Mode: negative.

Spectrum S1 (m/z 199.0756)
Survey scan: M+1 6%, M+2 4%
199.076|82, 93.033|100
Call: Tentative composition C13H11O2-. A better scan would help confirm this. It comes off at 179 s.

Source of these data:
Organism: Homo sapiens
Instrument: Thermo Q Exactive HF hybrid Orbitrap
Material: cultured PDAC cells
Treatment: DON (6-diazo-5-oxo-L-norleucine)
Run details: chromatography: HILIC; WatersTM CSH-C18 (2.1 x100 mm, 1.7 μm)
Project: Targeting Pancreatic Cancer Metabolic Dependencies through Glutamine Antagonism (Lipidomics-human)
